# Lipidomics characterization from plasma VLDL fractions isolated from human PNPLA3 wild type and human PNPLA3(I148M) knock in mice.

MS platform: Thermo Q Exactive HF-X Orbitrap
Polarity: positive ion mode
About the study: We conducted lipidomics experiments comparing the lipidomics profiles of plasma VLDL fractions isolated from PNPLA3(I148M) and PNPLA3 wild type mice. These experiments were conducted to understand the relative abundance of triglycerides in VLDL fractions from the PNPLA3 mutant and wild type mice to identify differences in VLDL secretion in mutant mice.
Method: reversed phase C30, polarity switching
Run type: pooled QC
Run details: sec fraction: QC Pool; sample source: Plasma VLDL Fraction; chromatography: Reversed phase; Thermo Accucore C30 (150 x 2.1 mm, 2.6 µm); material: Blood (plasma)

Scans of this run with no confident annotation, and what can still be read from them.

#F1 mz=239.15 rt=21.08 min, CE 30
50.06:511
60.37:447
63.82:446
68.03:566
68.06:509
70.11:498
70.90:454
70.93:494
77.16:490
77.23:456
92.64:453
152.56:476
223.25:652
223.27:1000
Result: The ion is C10H23O6+. A better scan would help confirm this. The spectrum may be mixed.

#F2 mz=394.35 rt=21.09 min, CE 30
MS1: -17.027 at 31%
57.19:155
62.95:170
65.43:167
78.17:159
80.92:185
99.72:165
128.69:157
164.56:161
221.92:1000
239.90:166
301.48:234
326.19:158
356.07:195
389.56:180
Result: The ion is C21H48NO5+. A better scan would help confirm this.

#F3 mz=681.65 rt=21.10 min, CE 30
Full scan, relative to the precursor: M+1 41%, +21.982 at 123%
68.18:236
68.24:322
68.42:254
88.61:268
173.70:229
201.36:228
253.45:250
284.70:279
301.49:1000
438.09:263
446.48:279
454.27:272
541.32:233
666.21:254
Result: The ion is C42H85N2O4+. A better scan would help confirm this.

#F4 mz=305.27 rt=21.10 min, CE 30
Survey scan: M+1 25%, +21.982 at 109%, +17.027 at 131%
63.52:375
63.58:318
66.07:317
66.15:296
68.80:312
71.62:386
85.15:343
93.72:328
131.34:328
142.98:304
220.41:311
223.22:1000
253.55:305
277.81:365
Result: Best ion formula, uncertain: C17H37O4+. A better scan would help confirm this.

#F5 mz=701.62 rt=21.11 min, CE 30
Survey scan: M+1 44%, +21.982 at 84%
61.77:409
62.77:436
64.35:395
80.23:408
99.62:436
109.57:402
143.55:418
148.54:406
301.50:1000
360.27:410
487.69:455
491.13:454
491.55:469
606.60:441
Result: The ion is C42H82N2NaO4+. Another ion of the same compound would help confirm this.

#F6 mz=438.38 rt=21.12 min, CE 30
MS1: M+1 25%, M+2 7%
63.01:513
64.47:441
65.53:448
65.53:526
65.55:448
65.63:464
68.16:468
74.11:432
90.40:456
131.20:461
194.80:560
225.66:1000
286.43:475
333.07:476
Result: The ion is C23H52NO6+. A better scan would help confirm this.

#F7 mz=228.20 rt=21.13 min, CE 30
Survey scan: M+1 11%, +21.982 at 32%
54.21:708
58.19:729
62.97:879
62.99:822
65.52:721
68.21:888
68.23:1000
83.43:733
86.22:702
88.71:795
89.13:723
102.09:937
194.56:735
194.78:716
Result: The ion is C13H26NO2+. A better scan would help confirm this.

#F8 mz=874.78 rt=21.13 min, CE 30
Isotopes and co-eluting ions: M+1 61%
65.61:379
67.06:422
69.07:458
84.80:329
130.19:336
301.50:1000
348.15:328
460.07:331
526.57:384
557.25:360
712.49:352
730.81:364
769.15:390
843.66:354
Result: Best ion formula, uncertain: C53H105NNaO6+. Another ion of the same compound would help confirm this.

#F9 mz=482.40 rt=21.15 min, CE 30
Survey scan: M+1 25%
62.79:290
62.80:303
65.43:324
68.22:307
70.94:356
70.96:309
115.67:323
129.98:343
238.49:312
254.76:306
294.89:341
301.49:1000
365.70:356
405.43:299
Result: The ion is C25H56NO7+. A better scan would help confirm this.

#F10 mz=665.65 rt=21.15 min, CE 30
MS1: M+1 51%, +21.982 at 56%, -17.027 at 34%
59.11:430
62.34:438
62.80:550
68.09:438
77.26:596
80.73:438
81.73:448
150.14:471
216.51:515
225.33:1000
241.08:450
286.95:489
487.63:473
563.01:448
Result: Best ion formula, uncertain: C42H85N2O3+. A better scan would help confirm this.

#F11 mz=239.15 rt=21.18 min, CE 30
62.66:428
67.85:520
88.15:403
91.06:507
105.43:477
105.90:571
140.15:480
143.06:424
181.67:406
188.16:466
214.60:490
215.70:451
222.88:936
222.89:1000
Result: The ion is C10H23O6+. A better scan would help confirm this. The spectrum may be mixed.

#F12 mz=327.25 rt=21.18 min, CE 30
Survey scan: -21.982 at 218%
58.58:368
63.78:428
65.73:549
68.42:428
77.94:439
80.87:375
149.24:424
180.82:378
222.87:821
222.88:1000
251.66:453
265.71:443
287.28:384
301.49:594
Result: Best ion formula, uncertain: C17H36NaO4+. Another ion of the same compound would help confirm this.

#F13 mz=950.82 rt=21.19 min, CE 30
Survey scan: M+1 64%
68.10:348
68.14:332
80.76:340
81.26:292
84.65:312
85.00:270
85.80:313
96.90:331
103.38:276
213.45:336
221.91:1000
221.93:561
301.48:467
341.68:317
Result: Best ion formula, uncertain: C59H109NNaO6+. Another ion of the same compound would help confirm this.

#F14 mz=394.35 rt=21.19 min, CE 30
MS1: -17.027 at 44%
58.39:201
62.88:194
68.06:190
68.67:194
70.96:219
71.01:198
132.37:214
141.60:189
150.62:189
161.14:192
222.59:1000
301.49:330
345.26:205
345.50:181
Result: The ion is C21H48NO5+. A better scan would help confirm this.

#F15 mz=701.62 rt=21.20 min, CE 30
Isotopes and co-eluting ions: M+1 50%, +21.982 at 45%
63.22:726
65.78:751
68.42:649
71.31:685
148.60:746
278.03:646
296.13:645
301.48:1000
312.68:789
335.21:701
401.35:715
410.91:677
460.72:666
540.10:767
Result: The ion is C42H82N2NaO4+. Another ion of the same compound would help confirm this.
